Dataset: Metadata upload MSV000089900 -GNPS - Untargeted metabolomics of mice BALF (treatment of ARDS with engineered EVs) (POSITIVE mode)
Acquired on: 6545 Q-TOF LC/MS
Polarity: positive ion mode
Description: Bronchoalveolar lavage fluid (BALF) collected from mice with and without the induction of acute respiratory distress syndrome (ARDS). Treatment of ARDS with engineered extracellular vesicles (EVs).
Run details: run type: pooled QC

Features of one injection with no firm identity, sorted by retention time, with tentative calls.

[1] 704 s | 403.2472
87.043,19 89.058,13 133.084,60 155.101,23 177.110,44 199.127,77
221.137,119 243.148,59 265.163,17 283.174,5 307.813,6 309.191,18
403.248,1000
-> Tentative composition C24H35O5+. The call may need more than this one scan.

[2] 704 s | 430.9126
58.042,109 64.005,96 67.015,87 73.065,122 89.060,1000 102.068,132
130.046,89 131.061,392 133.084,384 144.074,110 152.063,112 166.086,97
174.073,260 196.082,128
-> Unassigned.

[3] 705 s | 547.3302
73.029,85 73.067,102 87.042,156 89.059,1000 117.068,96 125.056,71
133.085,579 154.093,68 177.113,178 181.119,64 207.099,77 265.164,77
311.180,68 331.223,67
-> Likely dodecaethylene glycol, OCCOCCOCCOCCOCCOCCOCCOCCOCCOCCOCCOCCO (C24H50O13, [M+H]+). This scan alone may not settle the call. Estimated probability 0.75.
Peak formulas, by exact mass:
73.029: C3H5O2+
89.059: C4H9O2+ from *CCOCCO
133.085: C6H13O3+ from *CCOCCOCCO
177.113: C8H17O4+ from *CCOCCOCCOCCO
265.164: C12H25O6+ from *CCOCCOCCOCCOCCOCCO
Chance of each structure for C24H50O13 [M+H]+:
dodecaethylene glycol, OCCOCCOCCOCCOCCOCCOCCOCCOCCOCCOCCOCCO 0.75
OCCOCCOCCOCCOCCOCCCCOCCOCCOCCOCCOCCOO 0.06
something else 0.19

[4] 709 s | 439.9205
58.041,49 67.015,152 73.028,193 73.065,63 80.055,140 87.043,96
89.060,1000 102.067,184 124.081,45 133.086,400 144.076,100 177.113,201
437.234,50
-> No annotation.

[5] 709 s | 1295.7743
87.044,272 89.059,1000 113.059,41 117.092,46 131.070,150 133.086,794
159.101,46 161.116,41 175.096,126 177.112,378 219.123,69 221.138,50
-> Tentative composition C58H119O30+. Estimated probability 0.80.
Peak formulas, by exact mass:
87.044: C4H7O2+
89.059: C4H9O2+
113.059: C6H9O2+
117.092: C6H13O2+
131.070: C6H11O3+
133.086: C6H13O3+
159.101: C8H15O3+
161.116: C8H17O3+
175.096: C8H15O4+
177.112: C8H17O4+
219.123: C10H19O5+
221.138: C10H21O5+

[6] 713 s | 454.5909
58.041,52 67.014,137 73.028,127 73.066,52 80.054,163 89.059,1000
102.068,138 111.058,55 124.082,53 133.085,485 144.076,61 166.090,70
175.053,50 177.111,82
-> No confident match or formula.

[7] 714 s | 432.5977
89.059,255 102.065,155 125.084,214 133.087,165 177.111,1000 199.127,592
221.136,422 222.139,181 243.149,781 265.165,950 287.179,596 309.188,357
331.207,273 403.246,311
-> Unknown.

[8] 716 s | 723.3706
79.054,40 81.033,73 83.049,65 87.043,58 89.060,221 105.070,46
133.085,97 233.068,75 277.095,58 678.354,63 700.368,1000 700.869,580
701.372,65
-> No confident match or formula.

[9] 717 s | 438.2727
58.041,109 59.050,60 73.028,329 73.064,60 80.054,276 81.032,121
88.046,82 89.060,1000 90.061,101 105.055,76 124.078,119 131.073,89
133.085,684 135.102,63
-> Unknown.

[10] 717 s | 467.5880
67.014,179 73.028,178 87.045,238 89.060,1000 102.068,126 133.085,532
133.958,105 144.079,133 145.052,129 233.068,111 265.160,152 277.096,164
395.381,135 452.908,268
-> Unassigned.

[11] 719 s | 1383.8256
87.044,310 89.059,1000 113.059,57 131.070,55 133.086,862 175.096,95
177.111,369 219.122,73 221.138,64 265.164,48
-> Not annotated.

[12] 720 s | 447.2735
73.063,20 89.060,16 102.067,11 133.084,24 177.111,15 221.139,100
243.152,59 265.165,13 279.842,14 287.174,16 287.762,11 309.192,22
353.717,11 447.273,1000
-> Unassigned.

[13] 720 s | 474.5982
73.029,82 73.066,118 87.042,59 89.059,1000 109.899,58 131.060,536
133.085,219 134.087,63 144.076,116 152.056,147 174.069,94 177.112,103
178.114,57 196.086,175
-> Unassigned.

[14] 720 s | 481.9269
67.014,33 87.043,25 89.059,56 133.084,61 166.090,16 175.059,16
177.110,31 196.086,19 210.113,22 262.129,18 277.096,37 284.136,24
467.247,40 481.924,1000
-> No confident match or formula.

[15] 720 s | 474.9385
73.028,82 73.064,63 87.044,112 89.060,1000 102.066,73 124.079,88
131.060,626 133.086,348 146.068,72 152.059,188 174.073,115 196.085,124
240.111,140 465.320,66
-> No confident match or formula.
